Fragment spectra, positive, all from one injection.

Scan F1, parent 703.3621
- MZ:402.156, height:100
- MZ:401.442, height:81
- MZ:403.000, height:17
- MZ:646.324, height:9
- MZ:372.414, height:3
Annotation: Best ion formula, uncertain: C35H59O10P2+. The selected precursor is its M+2 isotope peak. (p = 0.66). Observed at 8.4 min.

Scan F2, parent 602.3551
- MZ:602.357, height:100, assignment:C34H49N3NaO5+ precursor
- MZ:166.022, height:21, assignment:C4H5N3NaO3+
- MZ:384.190, height:19, assignment:C19H27N3NaO4+
- MZ:219.174, height:15, assignment:C15H23O+ (piece *Cc1cc(C(C)(C)C)c(O)c(C(C)(C)C)c1)
- MZ:241.157, height:2, assignment:C15H22NaO+
Annotation: [M+Na]+ of C34H49N3O5, probably Cn1c(=O)n(Cc2cc(C(C)(C)C)c(O)c(C(C)(C)C)c2)c(=O)n(Cc2cc(C(C)(C)C)c(O)c(C(C)(C)C)c2)c1=O. (p = 0.77). Observed at 9.3 min.
Structure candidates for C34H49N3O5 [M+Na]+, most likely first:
  Cn1c(=O)n(Cc2cc(C(C)(C)C)c(O)c(C(C)(C)C)c2)c(=O)n(Cc2cc(C(C)(C)C)c(O)c(C(C)(C)C)c2)c1=O, p=0.77
  not listed, p=0.23

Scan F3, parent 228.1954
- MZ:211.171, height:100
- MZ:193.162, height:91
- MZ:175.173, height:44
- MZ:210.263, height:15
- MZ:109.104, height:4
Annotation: Best ion formula, uncertain: C13H26NO2+. Some main peaks are unassigned, so the spectrum may be mixed. Observed at 10.3 min.

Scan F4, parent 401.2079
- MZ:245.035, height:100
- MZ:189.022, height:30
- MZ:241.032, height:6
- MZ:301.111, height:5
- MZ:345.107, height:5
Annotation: Best ion formula, uncertain: C22H34KO4+. Another ion of the same compound would help confirm this. Some main peaks are unassigned, so the spectrum may be mixed. Observed at 8.7 min.

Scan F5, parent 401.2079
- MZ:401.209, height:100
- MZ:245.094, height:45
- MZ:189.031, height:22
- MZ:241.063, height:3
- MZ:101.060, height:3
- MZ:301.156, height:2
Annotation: Candidate ion formulas, none certain: C20H34O6P+ 0.56; C25H30NaO3+ 0.09. Under C20H34O6P+: peaks explained: 301.156 C15H26O4P+, 245.094 C11H18O4P+, 241.063 C11H14O4P+, 189.031 C7H10O4P+, 101.060 C5H9O2+. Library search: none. Observed at 8.7 min.

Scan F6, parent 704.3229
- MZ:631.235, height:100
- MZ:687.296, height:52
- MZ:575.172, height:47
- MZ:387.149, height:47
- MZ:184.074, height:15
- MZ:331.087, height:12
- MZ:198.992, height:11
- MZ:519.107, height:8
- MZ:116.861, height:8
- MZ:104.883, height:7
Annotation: Precursor loses NH3 to 687.296. Candidate ion formulas, none certain: C31H50N3O15+ 0.42. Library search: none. Observed at 10.1 min.

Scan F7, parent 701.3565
- MZ:401.209, height:100, assignment:C20H34O6P+
- MZ:245.094, height:38, assignment:C11H18O4P+
- MZ:241.062, height:22, assignment:C11H14O4P+
- MZ:189.031, height:14, assignment:C7H10O4P+
- MZ:301.156, height:3
Annotation: Best ion formula, uncertain: C35H59O10P2+. (p = 0.75). Observed at 8.7 min.

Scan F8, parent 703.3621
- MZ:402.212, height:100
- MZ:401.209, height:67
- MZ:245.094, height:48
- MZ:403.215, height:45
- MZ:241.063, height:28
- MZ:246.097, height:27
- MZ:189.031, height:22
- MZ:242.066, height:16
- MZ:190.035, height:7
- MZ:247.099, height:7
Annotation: Best ion formula, uncertain: C35H59O10P2+. The selected precursor is its M+2 isotope peak. (p = 0.64). Observed at 8.4 min.

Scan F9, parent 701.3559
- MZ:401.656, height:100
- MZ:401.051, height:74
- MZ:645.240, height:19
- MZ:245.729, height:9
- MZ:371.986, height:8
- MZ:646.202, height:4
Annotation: Best ion formula, uncertain: C35H59O10P2+. This scan alone may not settle the call. Some main peaks are unassigned, so the spectrum may be mixed. Observed at 8.4 min.

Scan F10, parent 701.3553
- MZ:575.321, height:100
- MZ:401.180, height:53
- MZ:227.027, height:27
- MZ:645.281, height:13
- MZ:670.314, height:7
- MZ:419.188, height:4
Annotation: Best ion formula, uncertain: C35H59O10P2+. This scan alone may not settle the call. Observed at 8.9 min.

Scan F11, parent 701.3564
- MZ:401.209, height:100, assignment:C20H34O6P+
- MZ:245.094, height:38, assignment:C11H18O4P+
- MZ:241.063, height:22, assignment:C11H14O4P+
- MZ:189.031, height:15, assignment:C7H10O4P+
- MZ:301.156, height:3
Annotation: Best ion formula, uncertain: C35H59O10P2+. (p = 0.75). Observed at 9.1 min.

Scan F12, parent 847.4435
- MZ:457.217, height:100, assignment:C33H29O2+
- MZ:443.201, height:92, assignment:C32H27O2+
- MZ:357.165, height:63, assignment:C28H21+
- MZ:427.206, height:17, assignment:C32H27O+
- MZ:319.112, height:3
- MZ:375.175, height:3
Annotation: Best ion formula, uncertain: C43H68NaO15+. (p = 0.51). Observed at 10.2 min.

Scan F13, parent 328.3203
- MZ:328.321, height:100, assignment:C20H42NO2+ precursor
- MZ:311.294, height:34, assignment:C20H39O2+ (loss of NH3)
- MZ:255.232, height:20, assignment:C16H31O2+ (loss of C4H11N)
- MZ:100.112, height:13, assignment:C6H14N+
- MZ:310.310, height:10, assignment:C20H40NO+ (loss of H2O)
- MZ:95.085, height:4, assignment:C7H11+
- MZ:109.101, height:3, assignment:C8H13+
- MZ:267.268, height:2, assignment:C18H35O+ (loss of C2H7NO)
- MZ:97.101, height:2, assignment:C7H13+
- MZ:123.117, height:2, assignment:C9H15+
Annotation: [M+H]+ of C20H41NO2; a weak lead is NAE 18:0, CCCCCCCCCCCCCCCCCC(=O)NCCO or something close to it. Class: Organonitrogen compounds. (p = 0.67). Observed at 10.9 min.
Structure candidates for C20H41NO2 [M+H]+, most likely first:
  NAE 18:0, CCCCCCCCCCCCCCCCCC(=O)NCCO, p=0.67
  not listed, p=0.33

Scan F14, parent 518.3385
- MZ:389.188, height:100, assignment:C22H30O4P+
- MZ:445.250, height:93, assignment:C26H38O4P+ (loss of C4H11N)
- MZ:501.313, height:38, assignment:C30H46O4P+ (loss of NH3)
- MZ:333.126, height:8, assignment:C18H22O4P+
Annotation: Best ion formula, uncertain: C30H49NO4P+. Another ion of the same compound would help confirm this. (p = 0.58). Observed at 11.4 min.

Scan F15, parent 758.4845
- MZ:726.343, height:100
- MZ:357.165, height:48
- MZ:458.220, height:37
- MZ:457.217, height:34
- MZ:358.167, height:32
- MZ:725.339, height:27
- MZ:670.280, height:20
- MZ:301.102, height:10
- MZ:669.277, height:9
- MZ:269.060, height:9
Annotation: Best ion formula, uncertain: C44H64N5O6+. Another ion of the same compound would help confirm this. Observed at 10.7 min.

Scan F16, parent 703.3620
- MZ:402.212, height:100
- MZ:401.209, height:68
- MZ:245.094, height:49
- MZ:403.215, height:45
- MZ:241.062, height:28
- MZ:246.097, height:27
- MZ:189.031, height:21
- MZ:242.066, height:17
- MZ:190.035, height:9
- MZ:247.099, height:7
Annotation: Best ion formula, uncertain: C35H59O10P2+. The selected precursor is its M+2 isotope peak. (p = 0.64). Observed at 8.6 min.

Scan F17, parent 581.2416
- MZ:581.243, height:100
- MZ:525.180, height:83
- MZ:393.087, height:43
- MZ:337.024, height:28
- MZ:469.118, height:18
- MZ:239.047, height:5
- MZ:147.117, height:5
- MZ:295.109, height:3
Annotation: Precursor loses C4H8 to 525.180. Low-mass fragments fit 147.117 C11H15+. Candidate ion formulas, none certain: C29H43O8P2+ 0.20. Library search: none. Observed at 8.0 min.

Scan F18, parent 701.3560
- MZ:401.209, height:100, assignment:C20H34O6P+
- MZ:245.094, height:37, assignment:C11H18O4P+
- MZ:241.063, height:22, assignment:C11H14O4P+
- MZ:189.031, height:14, assignment:C7H10O4P+
Annotation: Best ion formula, uncertain: C35H59O10P2+. (p = 0.75). Observed at 8.5 min.

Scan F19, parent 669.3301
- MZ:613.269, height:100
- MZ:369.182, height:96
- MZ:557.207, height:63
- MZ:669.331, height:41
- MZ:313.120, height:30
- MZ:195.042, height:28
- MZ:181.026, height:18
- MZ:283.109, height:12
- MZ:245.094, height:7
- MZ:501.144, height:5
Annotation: Precursor loses C4H8 to 613.269. Candidate ion formulas, none certain: C34H55O9P2+ 0.18; C41H46N2NaO5+ 0.13. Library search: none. Observed at 9.0 min.

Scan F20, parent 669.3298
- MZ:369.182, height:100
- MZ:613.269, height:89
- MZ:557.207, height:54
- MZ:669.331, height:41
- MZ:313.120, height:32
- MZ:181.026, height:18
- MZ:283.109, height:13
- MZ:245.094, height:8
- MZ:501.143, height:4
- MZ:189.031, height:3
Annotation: Precursor loses C4H8 to 613.269. Candidate ion formulas, none certain: C41H46N2NaO5+ 0.15. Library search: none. Observed at 8.9 min.

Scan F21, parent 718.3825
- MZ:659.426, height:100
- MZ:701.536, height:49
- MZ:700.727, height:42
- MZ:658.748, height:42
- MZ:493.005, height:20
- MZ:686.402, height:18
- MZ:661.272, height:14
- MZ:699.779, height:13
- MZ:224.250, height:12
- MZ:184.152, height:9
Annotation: Best ion formula, uncertain: C35H62NO10P2+. Another ion of the same compound would help confirm this. Some main peaks are unassigned, so the spectrum may be mixed. Observed at 8.5 min.

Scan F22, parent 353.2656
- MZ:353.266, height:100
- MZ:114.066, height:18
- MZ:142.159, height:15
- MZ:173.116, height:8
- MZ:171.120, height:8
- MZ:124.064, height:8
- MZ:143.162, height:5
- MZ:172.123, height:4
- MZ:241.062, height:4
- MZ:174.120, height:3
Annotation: Low-mass fragments fit 142.159 C9H20N+, 114.066 C4H8N3O+. Candidate ion formulas, none certain: C17H33N6O2+ 0.13. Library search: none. Observed at 9.8 min.

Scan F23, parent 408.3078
- MZ:250.178, height:100, assignment:C13H25NNaO2+
- MZ:266.173, height:78, assignment:C13H25NNaO3+
- MZ:267.176, height:77
- MZ:248.162, height:41, assignment:C13H23NNaO2+
- MZ:249.166, height:32
- MZ:268.178, height:15
- MZ:178.120, height:15, assignment:C9H17NNaO+
- MZ:221.176, height:14
- MZ:390.300, height:13
- MZ:164.105, height:12, assignment:C8H15NNaO+
Annotation: Best ion formula, uncertain: C22H43NNaO4+. Another ion of the same compound would help confirm this. (p = 0.69). Observed at 9.8 min.

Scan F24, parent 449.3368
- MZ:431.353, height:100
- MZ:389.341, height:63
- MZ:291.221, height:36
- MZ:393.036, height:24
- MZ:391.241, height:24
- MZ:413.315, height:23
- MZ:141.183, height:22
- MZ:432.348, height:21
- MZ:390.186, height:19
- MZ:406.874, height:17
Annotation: Best ion formula, uncertain: C26H45N2O4+. This scan alone may not settle the call. Observed at 11.1 min.

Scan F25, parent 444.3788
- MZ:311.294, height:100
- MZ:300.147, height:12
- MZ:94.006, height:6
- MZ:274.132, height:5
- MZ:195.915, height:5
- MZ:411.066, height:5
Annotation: Likely siloxane background ion. This scan alone may not settle the call. (p = 0.93). Observed at 10.4 min.

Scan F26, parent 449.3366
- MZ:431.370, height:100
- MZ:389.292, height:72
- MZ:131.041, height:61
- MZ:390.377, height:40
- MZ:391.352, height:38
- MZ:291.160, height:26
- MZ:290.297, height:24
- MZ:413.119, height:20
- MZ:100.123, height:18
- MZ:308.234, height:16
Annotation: Best ion formula, uncertain: C26H45N2O4+. This scan alone may not settle the call. Observed at 11.3 min.

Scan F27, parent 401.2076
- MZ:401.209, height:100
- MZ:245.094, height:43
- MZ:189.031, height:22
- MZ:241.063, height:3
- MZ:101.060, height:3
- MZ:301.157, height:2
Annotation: Candidate ion formulas, none certain: C20H34O6P+ 0.52. Under C20H34O6P+: main product ions: 301.157 C15H26O4P+, 245.094 C11H18O4P+, 241.063 C11H14O4P+, 189.031 C7H10O4P+, 101.060 C5H9O2+. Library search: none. Observed at 8.5 min.

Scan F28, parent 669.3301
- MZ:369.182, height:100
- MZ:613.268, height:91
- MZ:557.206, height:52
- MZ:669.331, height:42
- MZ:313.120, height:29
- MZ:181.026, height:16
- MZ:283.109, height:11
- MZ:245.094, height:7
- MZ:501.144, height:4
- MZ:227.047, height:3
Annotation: Precursor loses C4H8 to 613.268. Candidate ion formulas, none certain: C41H46N2NaO5+ 0.17. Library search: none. Observed at 8.4 min.

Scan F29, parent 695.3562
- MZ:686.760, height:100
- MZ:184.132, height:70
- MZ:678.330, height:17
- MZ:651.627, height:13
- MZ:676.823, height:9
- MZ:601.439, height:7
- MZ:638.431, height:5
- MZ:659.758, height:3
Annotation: Best ion formula, uncertain: C35H57N2O8P2+. Another ion of the same compound would help confirm this. Observed at 8.0 min.

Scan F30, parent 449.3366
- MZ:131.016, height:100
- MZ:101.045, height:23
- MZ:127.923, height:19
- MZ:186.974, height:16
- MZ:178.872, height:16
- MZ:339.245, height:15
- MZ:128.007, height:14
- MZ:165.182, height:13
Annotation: Best ion formula, uncertain: C26H45N2O4+. This scan alone may not settle the call. Some main peaks are unassigned, so the spectrum may be mixed. Observed at 11.3 min.

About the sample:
Species: Homo sapiens
MS platform: LTQ Velos ETD
Method: lipidomics LC-MS/MS positive mode
Material: cerebrospinal fluid
Clinical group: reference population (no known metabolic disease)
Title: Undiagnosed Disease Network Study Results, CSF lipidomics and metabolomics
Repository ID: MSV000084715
